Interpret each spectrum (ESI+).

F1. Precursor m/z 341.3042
strong (>30%): 341.304 [precursor]
medium (5-30%): 95.086 [C7H11+] 97.101 [C7H13+] 109.101 [C8H13+] 111.117 [C8H15+] 123.117 [C9H15+] 285.278 [C18H37O2+ (C3H4O lost)]
weak (<5%): 97.064 [C6H9O+] 103.075 [C5H11O2+] 117.091 [C6H13O2+] 121.101 [C9H13+] 135.117 [C10H15+] 137.132 [C10H17+] 151.148 [C11H19+] 267.269 [C18H35O+ (C3H6O2 lost)] 324.984
Result: Ion C21H41O3+, likely [M+H]+ of C21H40O3; structure open. Observed at 65.6 min.

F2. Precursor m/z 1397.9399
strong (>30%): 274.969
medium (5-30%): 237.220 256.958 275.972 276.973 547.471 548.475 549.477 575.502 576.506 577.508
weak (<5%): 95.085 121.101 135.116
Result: Tentative composition C75H138NaO17P2+. What was isolated is the M+2 isotope of that ion. Observed at 65.0 min.

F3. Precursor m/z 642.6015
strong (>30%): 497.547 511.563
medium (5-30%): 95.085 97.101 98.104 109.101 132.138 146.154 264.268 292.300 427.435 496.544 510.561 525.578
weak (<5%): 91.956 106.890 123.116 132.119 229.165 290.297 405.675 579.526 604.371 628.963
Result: Tentative composition C39H80NO5+. Observed at 65.5 min.

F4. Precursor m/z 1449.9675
strong (>30%): 274.969 [C3H10NaO9P2+]
medium (5-30%): 95.085 [C7H11+] 109.101 [C8H13+] 121.101 [C9H13+] 135.117 [C10H15+] 176.992 [C3H7NaO5P+] 195.002 [C3H9NaO6P+] 256.958 [C3H8NaO8P2+] 575.501 576.506 601.517 602.520
weak (<5%): 93.070 [C7H9+] 97.101 [C7H13+] 123.117 [C9H15+] 275.972
Result: Tentative composition C79H144NaO17P2+. Observed at 66.1 min.

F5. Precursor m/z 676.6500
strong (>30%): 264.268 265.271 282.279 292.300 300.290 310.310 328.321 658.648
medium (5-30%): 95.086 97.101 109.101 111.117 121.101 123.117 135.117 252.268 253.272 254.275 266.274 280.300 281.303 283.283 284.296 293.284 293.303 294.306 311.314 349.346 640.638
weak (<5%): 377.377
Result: Probably Cer 44:3;O2, C44H83NO3, as [M+H]+. What was isolated is the M+2 isotope of that ion. Observed at 65.0 min.

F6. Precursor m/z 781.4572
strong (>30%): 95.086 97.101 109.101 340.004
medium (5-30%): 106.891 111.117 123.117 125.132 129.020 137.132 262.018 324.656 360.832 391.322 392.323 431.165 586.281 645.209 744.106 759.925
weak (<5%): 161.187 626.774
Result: Small ions: 137.132 C10H17+, 125.132 C9H17+, 123.117 C9H15+, 111.117 C8H15+, 109.101 C8H13+, 97.101 C7H13+, 95.086 C7H11+. Formula: undetermined. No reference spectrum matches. Observed at 66.1 min.

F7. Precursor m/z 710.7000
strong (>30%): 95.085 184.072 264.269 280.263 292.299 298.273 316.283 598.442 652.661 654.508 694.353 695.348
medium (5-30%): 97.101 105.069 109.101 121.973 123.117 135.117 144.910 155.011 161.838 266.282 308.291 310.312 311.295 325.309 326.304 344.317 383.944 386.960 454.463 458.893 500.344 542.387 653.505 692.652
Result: Small ions: 135.117 C10H15+, 123.117 C9H15+, 109.101 C8H13+, 105.069 C8H9+, 97.101 C7H13+, 95.085 C7H11+. Formula: undetermined. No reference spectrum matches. Observed at 66.0 min.

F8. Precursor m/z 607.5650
strong (>30%): 95.086 [C7H11+] 607.565 [precursor]
medium (5-30%): 97.101 [C7H13+] 109.101 [C8H13+] 111.117 [C8H15+] 123.117 [C9H15+] 137.132 [C10H17+] 267.268 [C18H35O+]
weak (<5%): 125.132 [C9H17+] 151.148 [C11H19+] 165.164 [C12H21+] 249.257 [C18H33+] 495.265
Result: The ion is C39H75O4+. Class: Glycerolipids. Observed at 65.5 min.

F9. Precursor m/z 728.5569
strong (>30%): 390.277
medium (5-30%): 339.299 364.246 [C21H34NO4+] 391.003 710.627
weak (<5%): 365.295
Result: A weak lead: PE 36:1, C41H80NO8P, [M+H-H2O]+. Observed at 65.0 min.

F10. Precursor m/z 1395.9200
strong (>30%): 274.969 [C3H10NaO9P2+] 547.472 575.503
medium (5-30%): 237.221 [C16H29O+] 256.958 [C3H8NaO8P2+]
weak (<5%): 95.086 [C7H11+] 121.101 [C9H13+] 135.117 [C10H15+]
Result: Ion C75H138NaO17P2+, likely [M+Na]+ of C75H138O17P2; structure open. Class: Glycerophospholipids. Observed at 65.0 min.

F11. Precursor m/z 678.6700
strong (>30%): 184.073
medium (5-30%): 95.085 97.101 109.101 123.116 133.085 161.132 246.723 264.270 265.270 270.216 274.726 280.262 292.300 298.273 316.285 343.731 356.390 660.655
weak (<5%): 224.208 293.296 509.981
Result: Small ions: 161.132 C12H17+, 123.116 C9H15+, 109.101 C8H13+, 97.101 C7H13+, 95.085 C7H11+. Formula: undetermined. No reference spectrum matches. Observed at 65.9 min.

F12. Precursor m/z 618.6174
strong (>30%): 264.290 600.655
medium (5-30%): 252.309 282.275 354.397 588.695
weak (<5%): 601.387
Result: The ion is C41H80NO2+. A better scan would help confirm this. Some main peaks are unassigned, so the spectrum may be mixed. Observed at 65.1 min.

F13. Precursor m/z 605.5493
strong (>30%): 95.085 [C7H11+] 97.101 [C7H13+] 109.101 [C8H13+] 121.101 [C9H13+] 135.117 [C10H15+] 256.263 257.267 264.268 265.271
medium (5-30%): 93.070 [C7H9+] 107.085 [C8H11+] 111.117 [C8H15+] 123.117 [C9H15+] 137.132 [C10H17+] 149.132 [C11H17+] 163.148 [C12H19+] 165.164 [C12H21+] 247.242 [C18H31+] 252.269 253.272 282.278 283.282 284.294
weak (<5%): 125.133 [C9H17+] 153.126 [C10H17O+] 285.300
Result: Ion C39H73O4+, likely [M+H-H2O]+ of C39H74O5; structure open. Class: Glycerolipids. Observed at 65.4 min.

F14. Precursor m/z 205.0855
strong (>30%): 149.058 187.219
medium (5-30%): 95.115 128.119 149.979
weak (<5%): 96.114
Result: Tentative composition C12H13O3+. A better scan would help confirm this. Some main peaks are unassigned, so the spectrum may be mixed. Observed at 65.4 min.

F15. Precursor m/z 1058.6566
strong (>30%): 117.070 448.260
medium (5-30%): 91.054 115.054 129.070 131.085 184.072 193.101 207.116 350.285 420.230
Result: Small ions: 131.085 C10H11+, 129.070 C10H9+, 117.070 C9H9+, 115.054 C9H7+, 91.054 C7H7+. Commonly read as 91.054 (benzyl or tropylium), though other structures fit. Formula: undetermined. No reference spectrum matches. Observed at 65.8 min.

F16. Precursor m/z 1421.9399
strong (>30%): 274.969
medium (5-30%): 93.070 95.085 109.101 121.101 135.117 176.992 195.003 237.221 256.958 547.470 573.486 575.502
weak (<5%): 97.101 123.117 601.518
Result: Small ions: 135.117 C10H15+, 121.101 C9H13+, 109.101 C8H13+, 95.085 C7H11+, 93.070 C7H9+. Formula: undetermined. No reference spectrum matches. Observed at 65.3 min.

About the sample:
Organism or sample type: Homo sapiens
Mass spectrometer: LTQ Orbitrap Velos
Extract: MPLEx chloroform/methanol, lipid phase
Material: primary human airway epithelial cells
Treatment: icMERS-CoV infection
Method: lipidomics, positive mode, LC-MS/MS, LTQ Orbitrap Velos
Time: 0 h
Data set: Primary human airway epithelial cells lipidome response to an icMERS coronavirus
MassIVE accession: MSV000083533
